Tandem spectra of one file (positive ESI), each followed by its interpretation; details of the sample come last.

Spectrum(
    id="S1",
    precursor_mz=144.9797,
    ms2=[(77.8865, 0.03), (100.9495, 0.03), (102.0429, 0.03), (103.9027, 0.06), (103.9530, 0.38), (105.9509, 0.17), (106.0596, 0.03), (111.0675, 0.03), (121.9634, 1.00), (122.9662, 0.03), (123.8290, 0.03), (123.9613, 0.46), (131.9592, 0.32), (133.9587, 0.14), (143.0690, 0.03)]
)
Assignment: Likely inorganic or metal-containing ion. tR 14.0 min.

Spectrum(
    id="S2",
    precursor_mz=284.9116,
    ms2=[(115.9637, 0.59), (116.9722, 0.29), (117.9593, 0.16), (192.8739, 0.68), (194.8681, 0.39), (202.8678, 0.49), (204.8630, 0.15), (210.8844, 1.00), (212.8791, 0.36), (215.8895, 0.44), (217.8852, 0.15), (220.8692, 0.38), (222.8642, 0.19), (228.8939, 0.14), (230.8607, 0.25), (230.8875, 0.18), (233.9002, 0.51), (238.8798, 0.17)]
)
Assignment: Likely inorganic or metal-containing ion. tR 13.6 min.

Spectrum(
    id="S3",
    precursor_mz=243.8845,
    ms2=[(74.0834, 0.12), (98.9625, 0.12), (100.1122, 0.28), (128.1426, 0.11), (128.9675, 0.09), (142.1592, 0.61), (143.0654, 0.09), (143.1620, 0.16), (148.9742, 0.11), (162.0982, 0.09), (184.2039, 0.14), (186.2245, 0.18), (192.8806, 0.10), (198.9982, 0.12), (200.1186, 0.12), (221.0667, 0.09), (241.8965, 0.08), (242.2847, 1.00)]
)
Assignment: Formula: undetermined. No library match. tR 13.7 min.

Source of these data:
Sample origin: Homo sapiens
MS platform: maXis
Preparation in this study: Breast milk extracted with different solvents; C18 reversed-phase UHPLC, Bruker maXis Impact, positive mode LC-MS/MS.
Sample: dilution factor: 10; material: breast milk; method: C18 RP-UHPLC, positive mode, maXis Impact
Title: Breast Milk metabolomics - Solvent Screen
